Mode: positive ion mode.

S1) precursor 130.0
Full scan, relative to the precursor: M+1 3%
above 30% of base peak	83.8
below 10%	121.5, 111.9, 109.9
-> Ion formula probably C5H8NO3+. This spectrum alone may not be enough to confirm it. It comes off at 69.4 min. Collision energy 35.

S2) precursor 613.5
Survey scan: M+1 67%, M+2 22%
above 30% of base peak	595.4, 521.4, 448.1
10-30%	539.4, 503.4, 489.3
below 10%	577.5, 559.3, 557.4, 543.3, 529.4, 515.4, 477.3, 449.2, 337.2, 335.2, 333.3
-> Ion formula probably C39H65O5+. This spectrum alone may not be enough to confirm it. It comes off at 69.7 min. Collision energy 35.

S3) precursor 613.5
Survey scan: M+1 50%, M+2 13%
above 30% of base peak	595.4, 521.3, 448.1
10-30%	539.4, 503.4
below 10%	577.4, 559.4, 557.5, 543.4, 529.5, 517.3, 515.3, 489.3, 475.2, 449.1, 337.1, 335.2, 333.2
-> Ion formula probably C39H65O5+. This spectrum alone may not be enough to confirm it. It comes off at 69.8 min. Collision energy 35.

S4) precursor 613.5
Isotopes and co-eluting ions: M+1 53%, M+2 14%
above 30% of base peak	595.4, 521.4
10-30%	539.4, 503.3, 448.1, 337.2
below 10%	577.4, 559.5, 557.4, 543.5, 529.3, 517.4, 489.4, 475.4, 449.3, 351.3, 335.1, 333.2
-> Ion formula probably C39H65O5+. This spectrum alone may not be enough to confirm it. It comes off at 69.8 min. Collision energy 35.

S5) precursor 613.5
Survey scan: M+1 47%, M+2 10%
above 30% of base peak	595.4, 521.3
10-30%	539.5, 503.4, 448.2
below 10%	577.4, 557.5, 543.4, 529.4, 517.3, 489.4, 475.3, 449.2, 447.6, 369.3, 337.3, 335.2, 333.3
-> Ion formula probably C39H65O5+. This spectrum alone may not be enough to confirm it. It comes off at 69.8 min. Collision energy 35.

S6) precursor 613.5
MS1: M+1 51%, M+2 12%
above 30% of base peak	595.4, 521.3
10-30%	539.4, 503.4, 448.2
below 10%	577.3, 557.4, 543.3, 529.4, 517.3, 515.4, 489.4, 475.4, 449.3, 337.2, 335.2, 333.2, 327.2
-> Ion formula probably C39H65O5+. This spectrum alone may not be enough to confirm it. It comes off at 69.9 min. Collision energy 35.

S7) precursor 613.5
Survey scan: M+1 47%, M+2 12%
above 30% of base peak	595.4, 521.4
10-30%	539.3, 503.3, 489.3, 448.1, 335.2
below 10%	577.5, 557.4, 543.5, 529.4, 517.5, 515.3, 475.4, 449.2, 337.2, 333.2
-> Ion formula probably C39H65O5+. This spectrum alone may not be enough to confirm it. It comes off at 69.9 min. Collision energy 35.

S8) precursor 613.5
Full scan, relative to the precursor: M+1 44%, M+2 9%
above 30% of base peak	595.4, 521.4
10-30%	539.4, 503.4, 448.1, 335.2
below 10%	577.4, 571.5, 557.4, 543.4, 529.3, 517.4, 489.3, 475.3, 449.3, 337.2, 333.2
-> Ion formula probably C39H65O5+. This spectrum alone may not be enough to confirm it. It comes off at 69.9 min. Collision energy 35.

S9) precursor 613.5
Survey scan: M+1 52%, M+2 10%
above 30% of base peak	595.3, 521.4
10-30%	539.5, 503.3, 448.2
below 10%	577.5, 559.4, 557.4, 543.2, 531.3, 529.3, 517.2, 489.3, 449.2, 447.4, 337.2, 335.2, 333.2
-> Ion formula probably C39H65O5+. This spectrum alone may not be enough to confirm it. It comes off at 70.0 min. Collision energy 35.

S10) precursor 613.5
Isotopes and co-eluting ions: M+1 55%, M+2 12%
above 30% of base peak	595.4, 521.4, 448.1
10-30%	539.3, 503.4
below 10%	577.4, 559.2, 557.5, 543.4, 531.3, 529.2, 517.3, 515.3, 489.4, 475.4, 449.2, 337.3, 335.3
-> Ion formula probably C39H65O5+. This spectrum alone may not be enough to confirm it. It comes off at 70.0 min. Collision energy 35.

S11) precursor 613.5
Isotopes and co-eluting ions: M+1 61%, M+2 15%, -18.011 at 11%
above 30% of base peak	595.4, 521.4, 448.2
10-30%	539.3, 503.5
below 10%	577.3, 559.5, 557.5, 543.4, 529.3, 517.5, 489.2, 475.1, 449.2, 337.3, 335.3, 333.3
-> Ion formula probably C39H65O5+. This spectrum alone may not be enough to confirm it. It comes off at 70.0 min. Collision energy 35.

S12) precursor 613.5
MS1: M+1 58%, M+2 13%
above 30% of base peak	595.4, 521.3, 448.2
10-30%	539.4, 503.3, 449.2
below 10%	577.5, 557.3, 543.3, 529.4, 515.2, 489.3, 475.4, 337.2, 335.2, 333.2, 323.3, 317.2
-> Ion formula probably C39H65O5+. This spectrum alone may not be enough to confirm it. It comes off at 70.1 min. Collision energy 35.

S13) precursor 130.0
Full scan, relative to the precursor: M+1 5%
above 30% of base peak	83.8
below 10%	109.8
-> Ion formula probably C5H8NO3+. This spectrum alone may not be enough to confirm it. It comes off at 70.3 min. Collision energy 35.

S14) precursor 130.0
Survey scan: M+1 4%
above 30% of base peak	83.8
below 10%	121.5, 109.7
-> Ion formula probably C5H8NO3+. This spectrum alone may not be enough to confirm it. It comes off at 71.2 min. Collision energy 35.

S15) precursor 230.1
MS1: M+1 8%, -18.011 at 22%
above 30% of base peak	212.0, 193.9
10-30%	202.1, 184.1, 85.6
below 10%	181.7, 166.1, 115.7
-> Ion formula probably C10H16NO5+. This spectrum alone may not be enough to confirm it. It comes off at 71.7 min. Collision energy 35.

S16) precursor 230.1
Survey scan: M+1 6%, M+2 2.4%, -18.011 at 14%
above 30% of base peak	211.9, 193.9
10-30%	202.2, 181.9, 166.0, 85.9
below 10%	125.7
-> Ion formula probably C10H16NO5+. This spectrum alone may not be enough to confirm it. It comes off at 71.7 min. Collision energy 35.

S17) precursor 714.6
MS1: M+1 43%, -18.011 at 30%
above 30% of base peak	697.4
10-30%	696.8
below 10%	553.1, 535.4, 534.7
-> Ion formula probably C40H76NO9+. This spectrum alone may not be enough to confirm it. It comes off at 72.5 min. Collision energy 35.

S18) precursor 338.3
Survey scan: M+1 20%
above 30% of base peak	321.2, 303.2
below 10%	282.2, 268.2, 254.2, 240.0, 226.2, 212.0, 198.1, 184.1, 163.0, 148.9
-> Ion formula probably C22H44NO+. This spectrum alone may not be enough to confirm it. It comes off at 73.7 min. Collision energy 35.

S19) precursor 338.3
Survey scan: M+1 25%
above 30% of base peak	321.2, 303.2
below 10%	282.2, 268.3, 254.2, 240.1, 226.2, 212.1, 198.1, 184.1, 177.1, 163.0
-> Ion formula probably C22H44NO+. This spectrum alone may not be enough to confirm it. It comes off at 73.7 min. Collision energy 35.

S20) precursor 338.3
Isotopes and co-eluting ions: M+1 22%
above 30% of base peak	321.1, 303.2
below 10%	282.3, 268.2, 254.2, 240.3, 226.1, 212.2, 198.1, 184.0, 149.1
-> Ion formula probably C22H44NO+. This spectrum alone may not be enough to confirm it. It comes off at 73.7 min. Collision energy 35.

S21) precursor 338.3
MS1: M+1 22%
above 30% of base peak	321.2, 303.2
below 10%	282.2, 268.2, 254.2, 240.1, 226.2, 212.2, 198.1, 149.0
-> Ion formula probably C22H44NO+. This spectrum alone may not be enough to confirm it. It comes off at 73.8 min. Collision energy 35.

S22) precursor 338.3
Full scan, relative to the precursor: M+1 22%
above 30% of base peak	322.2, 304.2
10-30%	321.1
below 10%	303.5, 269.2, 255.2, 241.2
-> Ion formula probably C22H44NO+. This spectrum alone may not be enough to confirm it. It comes off at 73.8 min. Collision energy 35.

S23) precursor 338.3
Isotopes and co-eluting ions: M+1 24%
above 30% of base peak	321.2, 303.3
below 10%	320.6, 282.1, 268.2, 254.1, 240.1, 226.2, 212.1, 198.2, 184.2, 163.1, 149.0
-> Ion formula probably C22H44NO+. This spectrum alone may not be enough to confirm it. It comes off at 73.8 min. Collision energy 35.

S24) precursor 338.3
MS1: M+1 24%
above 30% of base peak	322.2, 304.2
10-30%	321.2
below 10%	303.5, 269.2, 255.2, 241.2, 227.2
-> Ion formula probably C22H44NO+. This spectrum alone may not be enough to confirm it. It comes off at 73.8 min. Collision energy 35.

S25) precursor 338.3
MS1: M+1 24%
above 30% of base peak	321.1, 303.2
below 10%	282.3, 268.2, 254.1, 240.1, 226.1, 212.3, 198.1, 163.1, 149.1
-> Ion formula probably C22H44NO+. This spectrum alone may not be enough to confirm it. It comes off at 73.8 min. Collision energy 35.

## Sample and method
Organism listed for the study: Solanum lycopersicum
Mass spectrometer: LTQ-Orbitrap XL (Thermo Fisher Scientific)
Sample: dev stage: stage 3 fruit; organism: Solanum lycopersicum; tissue: fruit; isolate: KTP001
Study: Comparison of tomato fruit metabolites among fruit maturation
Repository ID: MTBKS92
